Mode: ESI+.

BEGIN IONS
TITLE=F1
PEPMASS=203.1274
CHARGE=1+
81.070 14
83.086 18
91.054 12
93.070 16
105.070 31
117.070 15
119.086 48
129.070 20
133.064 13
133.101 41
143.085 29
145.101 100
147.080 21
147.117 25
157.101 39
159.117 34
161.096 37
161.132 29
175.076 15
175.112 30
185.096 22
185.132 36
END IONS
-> Best ion formula, uncertain: C10H19O4+. A better scan would help confirm this. Retention 3.9 min.

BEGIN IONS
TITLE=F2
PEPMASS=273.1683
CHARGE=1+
79.054 11 C6H7+
81.070 11 C6H9+
83.086 20 C6H11+
93.070 11 C7H9+
97.101 90 C7H13+
105.070 5 C8H9+
107.085 38 C8H11+
109.101 8 C8H13+
119.085 5 C9H11+
125.096 100 C8H13O+
131.085 5 C10H11+
135.080 22 C9H11O+
143.107 5 C8H15O2+
145.101 6 C11H13+
153.091 19 C9H13O2+
171.101 12 C9H15O3+
187.111 5 C13H15O+ (CH10O4 lost)
189.112 39 C9H17O4+ (C5H8O lost)
215.144 6
217.143 25 C11H21O4+ (C3H4O lost)
255.173 6
273.166 30
END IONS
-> Likely formula C14H24O5 ([M+H]+, ion C14H25O5+). Retention 4.0 min.

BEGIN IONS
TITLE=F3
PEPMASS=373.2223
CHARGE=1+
79.054 18 C6H7+
81.070 8 C6H9+
83.049 4
83.086 100 C6H11+
93.070 10 C7H9+
95.085 5 C7H11+
97.101 49 C7H13+
107.085 16 C8H11+
111.080 37 C7H11O+
121.065 4 C8H9O+
125.096 37 C8H13O+
129.091 10 C7H13O2+
139.075 10 C8H11O2+
143.107 5 C8H15O2+
153.090 4
157.086 16 C8H13O3+
175.096 38 C8H15O4+
189.112 10 C9H17O4+
213.112 6 C11H17O4+
245.138 7 C12H21O5+
355.213 4
373.223 27 C19H33O7+ precursor
END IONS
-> Best ion formula, uncertain: C19H33O7+. A better scan would help confirm this. Retention 3.9 min.

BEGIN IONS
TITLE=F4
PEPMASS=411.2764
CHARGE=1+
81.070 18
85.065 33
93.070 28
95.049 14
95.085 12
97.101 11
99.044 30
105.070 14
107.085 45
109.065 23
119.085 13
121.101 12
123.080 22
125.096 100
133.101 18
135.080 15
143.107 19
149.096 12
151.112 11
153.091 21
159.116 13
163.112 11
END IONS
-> Small ions: 163.112 C11H15O+, 159.116 C12H15+, 151.112 C10H15O+, 149.096 C10H13O+, 143.107 C8H15O2+, 135.080 C9H11O+, 133.101 C10H13+, 125.096 C8H13O+, 123.080 C8H11O+, 121.101 C9H13+, 119.085 C9H11+, 109.065 C7H9O+, 107.085 C8H11+, 105.070 C8H9+, 99.044 C5H7O2+, 97.101 C7H13+, 95.085 C7H11+, 95.049 C6H7O+, 93.070 C7H9+, 85.065 C5H9O+, 81.070 C6H9+. Formula: undetermined. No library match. Retention 4.0 min.

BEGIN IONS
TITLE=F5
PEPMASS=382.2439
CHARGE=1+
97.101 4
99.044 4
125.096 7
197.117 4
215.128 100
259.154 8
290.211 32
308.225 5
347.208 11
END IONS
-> Ion formula C17H36NO8+; adduct and structure open. A better scan would help confirm this. Some main peaks are unassigned, so the spectrum may be mixed. Retention 3.6 min.

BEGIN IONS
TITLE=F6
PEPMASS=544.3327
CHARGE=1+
83.086 9 C6H11+
89.060 13 C4H9O2+
99.044 3
111.080 5 C7H11O+
133.086 6 C6H13O3+
183.101 7 C10H15O3+
201.112 100 C10H17O4+
245.138 16 C12H21O5+
289.164 12 C14H25O6+
333.191 4
509.295 5 C24H45O11+ (H2O + NH3 lost)
END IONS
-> [M+NH4]+ of C24H46O12; best candidate, uncertain: O=C(CCCCCCC(=O)OCCOCCOCCOCCO)OCCOCCOCCOCCO. Likely class: Fatty Acyls. Retention 3.6 min.
Structure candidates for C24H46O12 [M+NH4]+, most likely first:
- O=C(CCCCCCC(=O)OCCOCCOCCOCCO)OCCOCCOCCOCCO, p=62%
- other, p=38%

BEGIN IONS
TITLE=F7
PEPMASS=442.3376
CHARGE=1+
99.080 5 C6H11O+
115.076 7 C6H11O2+
117.091 100 C6H13O2+
175.133 35 C9H19O3+
215.128 3
216.131 4
217.133 4
233.175 14 C12H25O4+
251.185 5 C12H27O5+
425.311 15 C21H45O8+ (NH3 lost)
END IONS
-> [M+NH4]+ of C21H44O8, probably PPG (7), CC(O)COC(C)COC(C)COC(C)COC(C)COC(C)COC(C)CO. Likely class: Organooxygen compounds. Retention 4.0 min.
Structure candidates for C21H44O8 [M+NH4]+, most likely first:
- PPG (7), CC(O)COC(C)COC(C)COC(C)COC(C)COC(C)COC(C)CO, p=75%
- CC(O)COCC(C)OCC(C)OCC(C)OCC(C)OCC(C)OCC(C)O, p=4%
- other, p=21%

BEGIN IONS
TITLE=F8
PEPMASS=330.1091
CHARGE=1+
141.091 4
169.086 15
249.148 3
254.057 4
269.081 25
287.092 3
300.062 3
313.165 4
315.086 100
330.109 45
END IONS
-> Likely metal adduct ion. Retention 3.7 min.

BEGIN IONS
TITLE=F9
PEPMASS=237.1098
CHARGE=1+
81.070 3 C6H9+
93.070 4 C7H9+
95.049 3 C6H7O+
95.085 4 C7H11+
99.080 3 C6H11O+
105.070 2 C8H9+
107.085 3 C8H11+
109.065 6 C7H9O+
121.065 3 C8H9O+
121.101 3 C9H13+
123.080 4 C8H11O+
127.112 3 C8H15O+
131.085 2 C10H11+
133.101 2 C10H13+
135.080 2 C9H11O+
139.075 12 C8H11O2+ (C3H7NaO2 lost)
149.096 4 C10H13O+ (CH5NaO3 lost)
151.075 9 C9H11O2+ (C2H7NaO2 lost)
159.116 3
191.142 2
219.138 7
237.110 100 C11H18NaO4+ precursor
END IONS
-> Likely formula C11H18O4 ([M+Na]+, ion C11H18NaO4+). This ion alone may not settle the call. Retention 3.5 min.

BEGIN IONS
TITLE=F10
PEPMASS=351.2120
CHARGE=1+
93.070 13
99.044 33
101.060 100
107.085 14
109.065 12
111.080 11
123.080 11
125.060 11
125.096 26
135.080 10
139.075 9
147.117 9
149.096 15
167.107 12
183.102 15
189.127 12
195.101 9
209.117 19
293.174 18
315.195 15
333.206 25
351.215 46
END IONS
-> Small ions: 167.107 C10H15O2+, 149.096 C10H13O+, 147.117 C11H15+, 135.080 C9H11O+, 125.096 C8H13O+, 125.060 C7H9O2+, 123.080 C8H11O+, 111.080 C7H11O+, 109.065 C7H9O+, 107.085 C8H11+, 101.060 C5H9O2+, 99.044 C5H7O2+, 93.070 C7H9+. Formula candidates: C15H31N2O7+ (84% of fragment height). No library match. Retention 4.0 min.

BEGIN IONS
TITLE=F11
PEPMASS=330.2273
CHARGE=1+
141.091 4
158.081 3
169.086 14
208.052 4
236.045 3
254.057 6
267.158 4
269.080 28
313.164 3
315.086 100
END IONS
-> Ion formula C17H32NO5+; adduct and structure open. A better scan would help confirm this. Some main peaks are unassigned, so the spectrum may be mixed. Retention 3.6 min.

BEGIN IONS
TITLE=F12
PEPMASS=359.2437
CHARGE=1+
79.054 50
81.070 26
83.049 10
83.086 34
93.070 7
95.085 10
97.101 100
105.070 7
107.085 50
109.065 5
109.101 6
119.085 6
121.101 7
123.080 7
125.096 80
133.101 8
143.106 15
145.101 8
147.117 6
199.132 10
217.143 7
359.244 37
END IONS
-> Small ions: 147.117 C11H15+, 145.101 C11H13+, 143.106 C8H15O2+, 133.101 C10H13+, 125.096 C8H13O+, 123.080 C8H11O+, 121.101 C9H13+, 119.085 C9H11+, 109.101 C8H13+, 109.065 C7H9O+, 107.085 C8H11+, 105.070 C8H9+, 97.101 C7H13+, 95.085 C7H11+, 93.070 C7H9+, 83.086 C6H11+, 83.049 C5H7O+, 81.070 C6H9+, 79.054 C6H7+. Formula candidates: C19H35O6+ (100% of fragment height); C20H31N4O2+ (93% of fragment height). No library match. Retention 4.0 min.

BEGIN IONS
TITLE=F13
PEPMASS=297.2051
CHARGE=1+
81.070 28 C6H9+
85.065 21 C5H9O+
93.070 21 C7H9+
95.049 15 C6H7O+
95.085 23 C7H11+
99.080 13 C6H11O+
105.070 15 C8H9+
107.085 20 C8H11+
109.065 25 C7H9O+
109.101 18 C8H13+
111.080 28 C7H11O+
119.085 16 C9H11+
123.080 17 C8H11O+
125.060 14 C7H9O2+
125.096 100 C8H13O+
133.101 23 C10H13+
135.080 15 C9H11O+
139.075 20 C8H11O2+
151.112 14 C10H15O+
153.091 36 C9H13O2+
251.165 13 C15H23O3+ (C2H6O lost)
261.186 13 C17H25O2+ (2 H2O lost)
END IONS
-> Likely formula C17H28O4 ([M+H]+, ion C17H29O4+). Retention 4.0 min.

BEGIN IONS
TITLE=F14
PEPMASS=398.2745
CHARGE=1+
87.044 100 C4H7O2+
95.085 4 C7H11+
101.060 71 C5H9O2+
103.075 8 C5H11O2+
131.070 14 C6H11O3+
END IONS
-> Likely formula C18H36O8 ([M+NH4]+, ion C18H40NO8+). Likely class: Organooxygen compounds. A better scan would help confirm this. Retention 3.7 min.
Structure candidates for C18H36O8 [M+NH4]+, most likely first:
- CC(O)COC(C)COC(C)COC(C)COC(C)COC(C)C(=O)O (in silico), p=13%
- CC(O)COC(C)COC(C)COC(C)C(=O)OC(C)COC(C)CO, p=4%
- other, p=83%

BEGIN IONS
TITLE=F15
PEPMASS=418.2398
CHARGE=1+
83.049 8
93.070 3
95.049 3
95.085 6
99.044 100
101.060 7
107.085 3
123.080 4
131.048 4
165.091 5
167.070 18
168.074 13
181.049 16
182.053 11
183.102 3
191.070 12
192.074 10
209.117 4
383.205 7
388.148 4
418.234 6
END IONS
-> Small ions: 101.060 C5H9O2+, 99.044 C5H7O2+, 95.085 C7H11+, 83.049 C5H7O+. Formula: undetermined. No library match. Retention 3.9 min.

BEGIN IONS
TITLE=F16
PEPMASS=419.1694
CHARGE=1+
91.904 24
95.086 25 C7H11+
99.044 28 C5H7O2+
107.049 23 C7H7O+
107.085 37 C8H11+
109.065 24 C7H9O+
119.085 25 C9H11+
123.044 24 C7H7O2+
125.096 36 C8H13O+
135.081 23 C9H11O+
157.101 21 C12H13+
159.081 25 C11H11O+
167.070 100 C9H11O3+
173.059 38 C11H9O2+
181.048 40 C9H9O4+
187.074 24 C12H11O2+
205.085 27 C12H13O3+
217.085 27 C13H13O3+
315.087 98 C17H15O6+
330.108 100 C18H18O6+•
361.198 28
401.231 27
END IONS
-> [M+H]+ of C22H26O8; best candidate, uncertain: syringaresinol, COc1cc(C2OCC3C(c4cc(OC)c(O)c(OC)c4)OCC23)cc(OC)c1O. Retention 3.7 min.
Structure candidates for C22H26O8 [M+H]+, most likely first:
- syringaresinol, COc1cc(C2OCC3C(c4cc(OC)c(O)c(OC)c4)OCC23)cc(OC)c1O, p=53%
- other, p=47%

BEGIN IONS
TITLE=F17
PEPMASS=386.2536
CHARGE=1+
95.085 11 C7H11+
99.044 32 C5H7O2+
101.059 20 C5H9O2+
107.085 15 C8H11+
121.100 10 C9H13+
123.080 12 C8H11O+
125.096 17 C8H13O+
147.117 12 C11H15+
149.096 16 C10H13O+
165.091 9 C10H13O2+
167.107 19 C10H15O2+
171.116 11 C13H15+
183.102 26 C10H15O3+
189.127 17 C13H17O+
195.101 22 C11H15O3+
209.117 15 C12H17O3+
223.132 12 C13H19O3+
275.164 10 C17H23O3+
293.174 26 C17H25O4+ (C3H11NO2 lost)
315.194 24 C20H27O3+ (H9NO3 lost)
333.206 48 C20H29O4+ (2 H2O + NH3 lost)
351.216 100 C20H31O5+ (H2O + NH3 lost)
END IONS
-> Best ion formula, uncertain: C20H36NO6+. Retention 4.0 min.

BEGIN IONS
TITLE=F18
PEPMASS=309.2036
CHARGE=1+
99.044 47 C5H7O2+
105.070 49 C8H9+
107.049 68 C7H7O+
107.085 27 C8H11+
109.065 34 C7H9O+
123.080 38 C8H11O+
133.065 72 C9H9O+
137.059 91 C8H9O2+
147.080 36 C10H11O+
161.060 53 C10H9O2+
162.067 100 C10H10O2+•
163.075 29 C10H11O2+
163.112 50 C11H15O+
185.096 28
205.122 42 C13H17O2+
229.086 28
235.075 80
255.101 27
267.101 34
277.121 27
291.193 47
309.205 42 C18H29O4+ precursor
END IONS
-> Best ion formula, uncertain: C18H29O4+. Retention 3.9 min.

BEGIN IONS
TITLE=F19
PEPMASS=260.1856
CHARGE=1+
97.101 7 C7H13+
107.086 5 C8H11+
111.080 6 C7H11O+
115.086 5
116.090 5
125.096 6 C8H13O+
142.159 100 C9H20N+
160.119 4
171.157 10
174.135 5
188.163 27 C10H22NO2+ (C3H4O2 lost)
196.133 28 C11H18NO2+ (C2H8O2 lost)
214.144 36 C11H20NO3+ (C2H6O lost)
242.079 6
END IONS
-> Best ion formula, uncertain: C13H26NO4+. Likely class: Carboxylic acids and derivatives. Retention 3.6 min.

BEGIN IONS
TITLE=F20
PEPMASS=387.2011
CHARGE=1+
79.054 32 C6H7+
81.070 12 C6H9+
83.086 29 C6H11+
93.070 13 C7H9+
97.065 27 C6H9O+
97.101 70 C7H13+
107.085 20 C8H11+
109.065 12 C7H9O+
125.060 30 C7H9O2+
125.096 82 C8H13O+
135.080 18 C9H11O+
137.059 29 C8H9O2+
143.070 100 C7H11O3+
161.081 15 C7H13O4+
167.070 31 C9H11O3+
181.049 12 C9H9O4+
189.112 46 C9H17O4+
227.128 20 C12H19O4+
284.256 16
305.080 16
337.106 17
387.199 48 C19H31O8+ precursor
END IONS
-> Best ion formula, uncertain: C19H31O8+. A better scan would help confirm this. Retention 3.9 min.

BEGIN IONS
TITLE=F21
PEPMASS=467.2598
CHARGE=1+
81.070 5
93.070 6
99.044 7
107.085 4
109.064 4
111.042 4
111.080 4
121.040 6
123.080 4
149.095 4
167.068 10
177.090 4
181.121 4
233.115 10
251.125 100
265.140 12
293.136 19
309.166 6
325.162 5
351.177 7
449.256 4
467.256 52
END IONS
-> Small ions: 99.044 C5H7O2+, 93.070 C7H9+. Formula: undetermined. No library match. Retention 4.0 min.

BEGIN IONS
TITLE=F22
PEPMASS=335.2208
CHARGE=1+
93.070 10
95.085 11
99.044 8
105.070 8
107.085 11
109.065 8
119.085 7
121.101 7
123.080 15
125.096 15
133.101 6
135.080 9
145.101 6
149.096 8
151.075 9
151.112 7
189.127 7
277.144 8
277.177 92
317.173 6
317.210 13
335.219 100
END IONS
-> Ion formula C20H31O4+; adduct and structure open. A better scan would help confirm this. Retention 3.9 min.

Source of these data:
Source given for the study: Homo sapiens
MS platform: Q Exactive
Preparation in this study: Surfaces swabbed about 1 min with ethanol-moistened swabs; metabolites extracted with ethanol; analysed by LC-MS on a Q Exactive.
Material: surface swab
Setting: house
Extract: ethanol
Title: Homechem LCMS data
